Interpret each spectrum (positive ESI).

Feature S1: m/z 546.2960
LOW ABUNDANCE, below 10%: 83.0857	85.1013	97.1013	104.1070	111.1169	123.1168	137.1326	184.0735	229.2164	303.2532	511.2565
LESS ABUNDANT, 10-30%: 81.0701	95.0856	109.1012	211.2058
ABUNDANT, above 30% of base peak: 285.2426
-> A weak lead: SQMG 14:0, C23H44O11S, [M+NH4]+. Confidence 0.66. RT 9.9 min.
Peak formulas, by exact mass: m/z 81.0701 C6H9+; m/z 83.0857 C6H11+; m/z 85.1013 C6H13+; m/z 95.0856 C7H11+; m/z 97.1013 C7H13+; m/z 109.1012 C8H13+; m/z 111.1169 C8H15+; m/z 123.1168 C9H15+; m/z 211.2058 C14H27O+; m/z 229.2164 C14H29O2+; m/z 285.2426 C17H33O3+; m/z 303.2532 C17H35O4+

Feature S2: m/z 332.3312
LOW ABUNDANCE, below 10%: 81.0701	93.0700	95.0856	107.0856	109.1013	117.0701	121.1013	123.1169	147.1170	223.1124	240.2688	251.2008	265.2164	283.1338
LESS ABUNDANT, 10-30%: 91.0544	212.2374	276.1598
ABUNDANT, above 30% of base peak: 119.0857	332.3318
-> Composition C23H42N+; not identified further. This scan alone may not settle the call. Confidence 0.96. RT 10.0 min.
Peak formulas, by exact mass: m/z 81.0701 C6H9+; m/z 91.0544 C7H7+; m/z 93.0700 C7H9+; m/z 95.0856 C7H11+; m/z 107.0856 C8H11+; m/z 109.1013 C8H13+; m/z 119.0857 C9H11+; m/z 212.2374 C14H30N+ loss of C9H12; m/z 240.2688 C16H34N+ loss of C7H8; m/z 332.3318 precursor

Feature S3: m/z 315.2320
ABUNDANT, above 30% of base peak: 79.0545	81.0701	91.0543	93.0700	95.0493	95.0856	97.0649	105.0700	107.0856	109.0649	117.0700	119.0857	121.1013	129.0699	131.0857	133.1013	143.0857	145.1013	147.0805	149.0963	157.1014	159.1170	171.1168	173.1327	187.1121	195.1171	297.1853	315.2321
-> A weak lead: FA 20:5;O methyl ester, C21H32O3, [M+H-H2O]+. Confidence 0.81. RT 10.0 min.
Peak formulas, by exact mass: m/z 79.0545 C6H7+; m/z 81.0701 C6H9+; m/z 91.0543 C7H7+; m/z 93.0700 C7H9+; m/z 95.0493 C6H7O+; m/z 95.0856 C7H11+; m/z 97.0649 C6H9O+; m/z 105.0700 C8H9+; m/z 107.0856 C8H11+; m/z 109.0649 C7H9O+; m/z 117.0700 C9H9+ loss of C12H22O2; m/z 119.0857 C9H11+ loss of C12H20O2; m/z 121.1013 C9H13+ loss of C12H18O2; m/z 129.0699 C10H9+ loss of C11H22O2; m/z 131.0857 C10H11+ loss of C11H20O2; m/z 133.1013 C10H13+ loss of C11H18O2; m/z 143.0857 C11H11+ loss of C10H20O2; m/z 145.1013 C11H13+ loss of C10H18O2; m/z 147.0805 C10H11O+ loss of C11H20O; m/z 149.0963 C10H13O+ loss of C11H18O; m/z 157.1014 C12H13+ loss of C9H18O2; m/z 159.1170 C12H15+ loss of C9H16O2; m/z 171.1168 C13H15+ loss of C8H16O2; m/z 173.1327 C13H17+ loss of C8H14O2; m/z 187.1121 C13H15O+ loss of C8H16O; m/z 315.2321 precursor

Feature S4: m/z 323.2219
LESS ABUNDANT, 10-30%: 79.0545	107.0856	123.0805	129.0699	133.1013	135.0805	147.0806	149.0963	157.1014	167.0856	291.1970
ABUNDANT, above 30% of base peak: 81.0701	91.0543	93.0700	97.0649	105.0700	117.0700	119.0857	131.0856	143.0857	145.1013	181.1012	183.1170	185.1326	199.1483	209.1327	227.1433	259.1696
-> Likely formula C19H30O4 ([M+H]+, ion C19H31O4+). Confidence 0.80. RT 10.4 min.
Peak formulas, by exact mass: m/z 79.0545 C6H7+; m/z 81.0701 C6H9+; m/z 91.0543 C7H7+; m/z 93.0700 C7H9+; m/z 97.0649 C6H9O+; m/z 105.0700 C8H9+; m/z 107.0856 C8H11+; m/z 117.0700 C9H9+; m/z 119.0857 C9H11+; m/z 123.0805 C8H11O+; m/z 129.0699 C10H9+ loss of C9H22O4; m/z 131.0856 C10H11+ loss of C9H20O4; m/z 133.1013 C10H13+ loss of C9H18O4; m/z 135.0805 C9H11O+ loss of C10H20O3; m/z 143.0857 C11H11+ loss of C8H20O4; m/z 145.1013 C11H13+ loss of C8H18O4; m/z 147.0806 C10H11O+ loss of C9H20O3; m/z 149.0963 C10H13O+ loss of C9H18O3; m/z 157.1014 C12H13+ loss of C7H18O4; m/z 167.0856 C13H11+ loss of C6H20O4; m/z 209.1327 C16H17+ loss of C3H14O4; m/z 227.1433 C16H19O+ loss of C3H12O3; m/z 259.1696 C17H23O2+ loss of C2H8O2

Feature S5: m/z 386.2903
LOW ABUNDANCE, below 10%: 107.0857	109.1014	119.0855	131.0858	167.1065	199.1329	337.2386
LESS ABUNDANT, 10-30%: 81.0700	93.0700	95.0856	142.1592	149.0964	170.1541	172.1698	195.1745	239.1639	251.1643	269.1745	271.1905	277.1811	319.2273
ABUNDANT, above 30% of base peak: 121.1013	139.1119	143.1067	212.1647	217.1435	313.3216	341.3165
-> Ion formula probably C21H40NO5+. Confidence 0.82. RT 10.5 min.
Peak formulas, by exact mass: m/z 81.0700 C6H9+; m/z 93.0700 C7H9+; m/z 95.0856 C7H11+; m/z 107.0857 C8H11+; m/z 109.1014 C8H13+; m/z 119.0855 C9H11+; m/z 121.1013 C9H13+; m/z 131.0858 C10H11+; m/z 139.1119 C9H15O+; m/z 143.1067 C8H15O2+; m/z 149.0964 C10H13O+; m/z 167.1065 C10H15O2+; m/z 170.1541 C10H20NO+; m/z 172.1698 C10H22NO+; m/z 195.1745 C13H23O+ loss of C8H17NO4; m/z 199.1329 C11H19O3+ loss of C10H21NO2; m/z 212.1647 C12H22NO2+ loss of C9H18O3; m/z 217.1435 C11H21O4+ loss of C10H19NO; m/z 239.1639 C14H23O3+ loss of C7H17NO2; m/z 269.1745 C15H25O4+ loss of C6H15NO; m/z 271.1905 C15H27O4+ loss of C6H13NO; m/z 319.2273 C20H31O3+ loss of CH9NO2; m/z 337.2386 C20H33O4+ loss of CH7NO

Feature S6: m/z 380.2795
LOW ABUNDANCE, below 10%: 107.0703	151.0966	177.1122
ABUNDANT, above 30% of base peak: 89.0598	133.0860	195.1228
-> Likely formula C22H34O4 ([M+NH4]+, ion C22H38NO4+). Confidence 0.90. RT 10.5 min.
Peak formulas, by exact mass: m/z 107.0703 C4H11O3+; m/z 151.0966 C6H15O4+

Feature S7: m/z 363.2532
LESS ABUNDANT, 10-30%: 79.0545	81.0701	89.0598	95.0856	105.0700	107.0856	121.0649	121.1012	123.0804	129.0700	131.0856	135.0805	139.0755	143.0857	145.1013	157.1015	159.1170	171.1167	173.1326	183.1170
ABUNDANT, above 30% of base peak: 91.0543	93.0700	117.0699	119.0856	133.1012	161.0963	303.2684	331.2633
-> Composition C22H35O4+; not identified further. Confidence 1.00. RT 10.6 min.
Peak formulas, by exact mass: m/z 79.0545 C6H7+; m/z 81.0701 C6H9+; m/z 91.0543 C7H7+; m/z 93.0700 C7H9+; m/z 95.0856 C7H11+; m/z 105.0700 C8H9+; m/z 107.0856 C8H11+; m/z 117.0699 C9H9+; m/z 119.0856 C9H11+; m/z 121.0649 C8H9O+; m/z 121.1012 C9H13+; m/z 123.0804 C8H11O+; m/z 129.0700 C10H9+; m/z 131.0856 C10H11+; m/z 133.1012 C10H13+; m/z 135.0805 C9H11O+; m/z 139.0755 C8H11O2+; m/z 143.0857 C11H11+; m/z 145.1013 C11H13+; m/z 157.1015 C12H13+; m/z 159.1170 C12H15+; m/z 161.0963 C11H13O+; m/z 171.1167 C13H15+ loss of C9H20O4; m/z 173.1326 C13H17+ loss of C9H18O4; m/z 183.1170 C14H15+ loss of C8H20O4

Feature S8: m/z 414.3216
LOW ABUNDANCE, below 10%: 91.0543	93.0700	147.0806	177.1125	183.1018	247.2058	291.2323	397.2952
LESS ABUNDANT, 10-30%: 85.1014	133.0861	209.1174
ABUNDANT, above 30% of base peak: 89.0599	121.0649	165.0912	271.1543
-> Likely formula C23H40O5 ([M+NH4]+, ion C23H44NO5+). Confidence 1.00. RT 10.6 min.
Chance of each structure for C23H40O5 [M+NH4]+: 30% CCCCCCC(C)(C)c1ccc(OCCOCCOCCOCCO)cc1; 70% something else
Peak formulas, by exact mass: m/z 85.1014 C6H13+; m/z 93.0700 C7H9+; m/z 121.0649 C8H9O+; m/z 147.0806 C10H11O+; m/z 165.0912 C10H13O2+; m/z 209.1174 C12H17O3+; m/z 271.1543 C14H23O5+ loss of C9H21N; m/z 397.2952 C23H41O5+ loss of NH3

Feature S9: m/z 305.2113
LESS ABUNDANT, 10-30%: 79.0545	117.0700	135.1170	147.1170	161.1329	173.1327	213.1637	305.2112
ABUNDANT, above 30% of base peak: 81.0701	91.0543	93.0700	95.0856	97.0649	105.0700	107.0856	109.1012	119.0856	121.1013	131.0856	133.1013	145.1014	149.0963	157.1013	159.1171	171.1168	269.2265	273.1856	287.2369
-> Composition C19H29O3+; not identified further. Confidence 1.00. RT 10.6 min.
Peak formulas, by exact mass: m/z 79.0545 C6H7+; m/z 81.0701 C6H9+; m/z 91.0543 C7H7+; m/z 93.0700 C7H9+; m/z 95.0856 C7H11+; m/z 97.0649 C6H9O+; m/z 105.0700 C8H9+; m/z 107.0856 C8H11+ loss of C11H18O3; m/z 109.1012 C8H13+ loss of C11H16O3; m/z 117.0700 C9H9+ loss of C10H20O3; m/z 119.0856 C9H11+ loss of C10H18O3; m/z 121.1013 C9H13+ loss of C10H16O3; m/z 131.0856 C10H11+ loss of C9H18O3; m/z 133.1013 C10H13+ loss of C9H16O3; m/z 135.1170 C10H15+ loss of C9H14O3; m/z 145.1014 C11H13+ loss of C8H16O3; m/z 147.1170 C11H15+ loss of C8H14O3; m/z 149.0963 C10H13O+ loss of C9H16O2; m/z 157.1013 C12H13+ loss of C7H16O3; m/z 159.1171 C12H15+ loss of C7H14O3; m/z 161.1329 C12H17+ loss of C7H12O3; m/z 171.1168 C13H15+ loss of C6H14O3; m/z 173.1327 C13H17+ loss of C6H12O3; m/z 213.1637 C16H21+ loss of C3H8O3; m/z 273.1856 C18H25O2+ loss of CH4O; m/z 305.2112 precursor

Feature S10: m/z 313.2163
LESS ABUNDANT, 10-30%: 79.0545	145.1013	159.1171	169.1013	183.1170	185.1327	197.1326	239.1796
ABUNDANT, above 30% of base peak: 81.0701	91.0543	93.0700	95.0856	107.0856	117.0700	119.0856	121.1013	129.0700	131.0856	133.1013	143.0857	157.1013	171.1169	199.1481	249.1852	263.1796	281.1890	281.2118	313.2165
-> Composition C21H29O2+; not identified further. Confidence 0.99. RT 10.6 min.
Peak formulas, by exact mass: m/z 79.0545 C6H7+; m/z 81.0701 C6H9+; m/z 91.0543 C7H7+; m/z 93.0700 C7H9+; m/z 95.0856 C7H11+; m/z 107.0856 C8H11+; m/z 117.0700 C9H9+ loss of C12H20O2; m/z 119.0856 C9H11+ loss of C12H18O2; m/z 121.1013 C9H13+ loss of C12H16O2; m/z 129.0700 C10H9+ loss of C11H20O2; m/z 131.0856 C10H11+ loss of C11H18O2; m/z 133.1013 C10H13+ loss of C11H16O2; m/z 143.0857 C11H11+ loss of C10H18O2; m/z 145.1013 C11H13+ loss of C10H16O2; m/z 157.1013 C12H13+ loss of C9H16O2; m/z 159.1171 C12H15+ loss of C9H14O2; m/z 169.1013 C13H13+ loss of C8H16O2; m/z 171.1169 C13H15+ loss of C8H14O2; m/z 183.1170 C14H15+ loss of C7H14O2; m/z 185.1327 C14H17+ loss of C7H12O2; m/z 197.1326 C15H17+ loss of C6H12O2; m/z 199.1481 C15H19+ loss of C6H10O2; m/z 239.1796 C18H23+ loss of C3H6O2; m/z 249.1852 C16H25O2+ loss of C5H4; m/z 263.1796 C20H23+ loss of CH6O2; m/z 313.2165 precursor

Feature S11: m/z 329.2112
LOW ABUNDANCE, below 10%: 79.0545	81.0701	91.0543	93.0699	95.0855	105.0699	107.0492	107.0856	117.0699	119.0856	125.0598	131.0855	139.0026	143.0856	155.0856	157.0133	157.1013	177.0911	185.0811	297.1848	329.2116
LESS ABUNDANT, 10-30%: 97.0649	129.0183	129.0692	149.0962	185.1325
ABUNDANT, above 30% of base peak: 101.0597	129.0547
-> A weak lead: FA 20:7;O methyl ester, C21H28O3, [M+H]+. Confidence 0.55. RT 10.7 min.
Peak formulas, by exact mass: m/z 79.0545 C6H7+; m/z 81.0701 C6H9+; m/z 91.0543 C7H7+; m/z 93.0699 C7H9+; m/z 95.0855 C7H11+; m/z 97.0649 C6H9O+; m/z 101.0597 C5H9O2+; m/z 105.0699 C8H9+; m/z 107.0492 C7H7O+; m/z 117.0699 C9H9+; m/z 119.0856 C9H11+; m/z 125.0598 C7H9O2+; m/z 129.0547 C6H9O3+; m/z 129.0692 C10H9+; m/z 131.0855 C10H11+ loss of C11H18O3; m/z 143.0856 C11H11+ loss of C10H18O3; m/z 149.0962 C10H13O+ loss of C11H16O2; m/z 157.1013 C12H13+ loss of C9H16O3; m/z 177.0911 C11H13O2+ loss of C10H16O; m/z 185.1325 C14H17+ loss of C7H12O3; m/z 329.2116 precursor

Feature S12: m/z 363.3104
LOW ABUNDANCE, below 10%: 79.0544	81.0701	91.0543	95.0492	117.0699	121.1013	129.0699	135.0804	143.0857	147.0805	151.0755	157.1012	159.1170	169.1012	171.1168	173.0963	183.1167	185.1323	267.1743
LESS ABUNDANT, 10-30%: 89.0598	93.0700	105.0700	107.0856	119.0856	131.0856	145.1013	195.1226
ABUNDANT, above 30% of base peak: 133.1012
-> [M+H]+ of C20H42O5; a weak lead is 3,6,9,12-Tetraoxatetracosan-1-ol, CCCCCCCCCCCCOCCOCCOCCOCCO or something close to it. Confidence 0.54. RT 10.7 min.
Peak formulas, by exact mass: m/z 79.0544 C6H7+; m/z 81.0701 C6H9+; m/z 91.0543 C7H7+; m/z 93.0700 C7H9+; m/z 95.0492 C6H7O+; m/z 105.0700 C8H9+; m/z 107.0856 C8H11+; m/z 117.0699 C9H9+; m/z 119.0856 C9H11+; m/z 121.1013 C9H13+; m/z 131.0856 C10H11+; m/z 133.1012 C10H13+; m/z 135.0804 C9H11O+; m/z 145.1013 C11H13+; m/z 159.1170 C12H15+; m/z 195.1226 C8H19O5+ loss of C12H24

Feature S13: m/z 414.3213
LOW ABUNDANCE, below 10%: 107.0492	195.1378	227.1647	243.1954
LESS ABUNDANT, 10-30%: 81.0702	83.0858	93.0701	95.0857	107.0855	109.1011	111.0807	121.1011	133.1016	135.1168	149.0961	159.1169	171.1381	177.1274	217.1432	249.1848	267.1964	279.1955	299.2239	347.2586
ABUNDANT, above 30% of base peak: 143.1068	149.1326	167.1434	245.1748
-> Ion formula probably C23H44NO5+. Confidence 0.75. RT 10.8 min.
Peak formulas, by exact mass: m/z 81.0702 C6H9+; m/z 83.0858 C6H11+; m/z 93.0701 C7H9+; m/z 95.0857 C7H11+; m/z 107.0492 C7H7O+; m/z 107.0855 C8H11+; m/z 109.1011 C8H13+; m/z 111.0807 C7H11O+; m/z 121.1011 C9H13+; m/z 133.1016 C10H13+; m/z 135.1168 C10H15+; m/z 143.1068 C8H15O2+; m/z 149.0961 C10H13O+; m/z 149.1326 C11H17+; m/z 159.1169 C12H15+; m/z 167.1434 C11H19O+; m/z 171.1381 C10H19O2+; m/z 177.1274 C12H17O+; m/z 195.1378 C12H19O2+; m/z 217.1432 C11H21O4+ loss of C12H23NO; m/z 227.1647 C13H23O3+ loss of C10H21NO2; m/z 243.1954 C14H27O3+ loss of C9H17NO2; m/z 245.1748 C13H25O4+ loss of C10H19NO; m/z 267.1964 C16H27O3+ loss of C7H17NO2; m/z 299.2239 C20H29NO+•; m/z 347.2586 C22H35O3+ loss of CH9NO2

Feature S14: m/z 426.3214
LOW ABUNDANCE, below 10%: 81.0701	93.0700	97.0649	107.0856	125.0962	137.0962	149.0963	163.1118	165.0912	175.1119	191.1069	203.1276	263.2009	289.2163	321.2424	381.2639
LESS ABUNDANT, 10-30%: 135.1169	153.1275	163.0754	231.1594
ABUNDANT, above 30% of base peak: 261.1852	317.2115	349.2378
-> Ion formula probably C24H44NO5+. RT 10.9 min.

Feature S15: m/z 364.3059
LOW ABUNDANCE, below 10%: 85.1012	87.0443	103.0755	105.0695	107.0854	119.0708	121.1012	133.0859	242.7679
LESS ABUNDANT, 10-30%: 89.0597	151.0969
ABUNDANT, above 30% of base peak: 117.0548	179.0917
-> [M+NH4]+ of C19H38O5; a weak lead is methyl 2-[2-(2-dodecoxyethoxy)ethoxy]acetate, CCCCCCCCCCCCOCCOCCOCC(=O)OC or something close to it. Confidence 0.55. RT 11.0 min.
Chance of each structure for C19H38O5 [M+NH4]+: 55% methyl 2-[2-(2-dodecoxyethoxy)ethoxy]acetate, CCCCCCCCCCCCOCCOCCOCC(=O)OC; 45% something else
Peak formulas, by exact mass: m/z 85.1012 C6H13+; m/z 87.0443 C4H7O2+; m/z 107.0854 C8H11+; m/z 117.0548 C5H9O3+; m/z 151.0969 C6H15O4+; m/z 179.0917 C7H15O5+ loss of C12H27N

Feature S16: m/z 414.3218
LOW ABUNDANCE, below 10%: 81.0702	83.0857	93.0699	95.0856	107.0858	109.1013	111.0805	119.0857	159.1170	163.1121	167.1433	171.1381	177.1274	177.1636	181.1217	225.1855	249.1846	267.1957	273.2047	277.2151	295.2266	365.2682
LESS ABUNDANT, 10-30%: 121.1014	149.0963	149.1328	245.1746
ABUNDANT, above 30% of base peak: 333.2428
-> Likely formula C23H40O5 ([M+NH4]+, ion C23H44NO5+). Confidence 0.77. RT 11.0 min.
Peak formulas, by exact mass: m/z 81.0702 C6H9+; m/z 93.0699 C7H9+; m/z 95.0856 C7H11+; m/z 107.0858 C8H11+; m/z 109.1013 C8H13+; m/z 111.0805 C7H11O+; m/z 121.1014 C9H13+; m/z 149.0963 C10H13O+; m/z 149.1328 C11H17+; m/z 159.1170 C12H15+; m/z 163.1121 C11H15O+; m/z 167.1433 C11H19O+; m/z 171.1381 C10H19O2+; m/z 177.1274 C12H17O+; m/z 177.1636 C13H21+; m/z 245.1746 C13H25O4+ loss of C10H19NO; m/z 267.1957 C16H27O3+ loss of C7H17NO2; m/z 295.2266 C18H31O3+ loss of C5H13NO2; m/z 333.2428 C21H33O3+ loss of C2H11NO2; m/z 365.2682 C22H37O4+ loss of CH7NO

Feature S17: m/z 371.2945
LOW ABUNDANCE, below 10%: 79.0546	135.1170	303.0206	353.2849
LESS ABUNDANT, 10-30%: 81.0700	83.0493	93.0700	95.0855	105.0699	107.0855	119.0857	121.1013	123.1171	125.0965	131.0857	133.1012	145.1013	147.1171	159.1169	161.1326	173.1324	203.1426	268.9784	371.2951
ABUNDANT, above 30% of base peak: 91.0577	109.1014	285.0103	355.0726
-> Likely formula C25H38O2 ([M+H]+, ion C25H39O2+). Confidence 0.73. RT 11.1 min.
Peak formulas, by exact mass: m/z 79.0546 C6H7+; m/z 81.0700 C6H9+; m/z 83.0493 C5H7O+; m/z 93.0700 C7H9+; m/z 95.0855 C7H11+; m/z 105.0699 C8H9+; m/z 107.0855 C8H11+; m/z 109.1014 C8H13+; m/z 119.0857 C9H11+; m/z 121.1013 C9H13+; m/z 123.1171 C9H15+; m/z 125.0965 C8H13O+; m/z 131.0857 C10H11+; m/z 133.1012 C10H13+; m/z 135.1170 C10H15+; m/z 145.1013 C11H13+; m/z 147.1171 C11H15+; m/z 159.1169 C12H15+; m/z 161.1326 C12H17+; m/z 173.1324 C13H17+ loss of C12H22O2; m/z 203.1426 C14H19O+ loss of C11H20O; m/z 353.2849 C25H37O+ loss of H2O; m/z 371.2951 precursor

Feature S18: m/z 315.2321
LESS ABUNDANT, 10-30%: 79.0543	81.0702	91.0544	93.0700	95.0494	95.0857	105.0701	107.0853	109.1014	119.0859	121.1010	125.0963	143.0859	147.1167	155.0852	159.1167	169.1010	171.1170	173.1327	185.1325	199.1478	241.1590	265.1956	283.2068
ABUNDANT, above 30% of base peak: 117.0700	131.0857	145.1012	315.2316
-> A weak lead: FA 20:5;O methyl ester, C21H32O3, [M+H-H2O]+. Confidence 0.83. RT 11.1 min.
Peak formulas, by exact mass: m/z 79.0543 C6H7+; m/z 81.0702 C6H9+; m/z 91.0544 C7H7+; m/z 93.0700 C7H9+; m/z 95.0494 C6H7O+; m/z 95.0857 C7H11+; m/z 105.0701 C8H9+; m/z 107.0853 C8H11+; m/z 109.1014 C8H13+; m/z 117.0700 C9H9+ loss of C12H22O2; m/z 119.0859 C9H11+ loss of C12H20O2; m/z 121.1010 C9H13+ loss of C12H18O2; m/z 125.0963 C8H13O+ loss of C13H18O; m/z 131.0857 C10H11+ loss of C11H20O2; m/z 143.0859 C11H11+ loss of C10H20O2; m/z 145.1012 C11H13+ loss of C10H18O2; m/z 147.1167 C11H15+ loss of C10H16O2; m/z 155.0852 C12H11+ loss of C9H20O2; m/z 159.1167 C12H15+ loss of C9H16O2; m/z 169.1010 C13H13+ loss of C8H18O2; m/z 171.1170 C13H15+ loss of C8H16O2; m/z 173.1327 C13H17+ loss of C8H14O2; m/z 185.1325 C14H17+ loss of C7H14O2; m/z 199.1478 C15H19+ loss of C6H12O2; m/z 241.1590 C17H21O+ loss of C4H10O; m/z 265.1956 C20H25+ loss of CH6O2; m/z 283.2068 C20H27O+ loss of CH4O; m/z 315.2316 precursor

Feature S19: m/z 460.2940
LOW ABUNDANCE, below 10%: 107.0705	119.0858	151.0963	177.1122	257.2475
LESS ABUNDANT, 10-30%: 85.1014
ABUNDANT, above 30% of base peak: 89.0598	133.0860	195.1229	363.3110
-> [M+NH4]+ of C20H42O8S; probably CCCCCCCCCCCCOCCOCCOCCOCCOS(=O)(=O)O or a near isomer. Confidence 0.75. RT 11.8 min.
Chance of each structure for C20H42O8S [M+NH4]+: 75% CCCCCCCCCCCCOCCOCCOCCOCCOS(=O)(=O)O; 25% something else
Peak formulas, by exact mass: m/z 85.1014 C6H13+; m/z 89.0598 C4H9O2+; m/z 107.0705 C4H11O3+; m/z 119.0858 C9H11+; m/z 133.0860 C6H13O3+; m/z 151.0963 C6H15O4+; m/z 177.1122 C8H17O4+; m/z 195.1229 C8H19O5+; m/z 257.2475 C16H33O2+; m/z 363.3110 C20H43O5+ loss of H3NO3S

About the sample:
Source given for the study: Ocean Environmental Samples
Acquired on: Q Exactive
Study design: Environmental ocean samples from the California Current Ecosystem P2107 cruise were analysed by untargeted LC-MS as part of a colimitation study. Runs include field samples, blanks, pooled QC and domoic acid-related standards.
This injection: method: Q Exactive
Dataset: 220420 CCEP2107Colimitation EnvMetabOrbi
Tags: Ocean
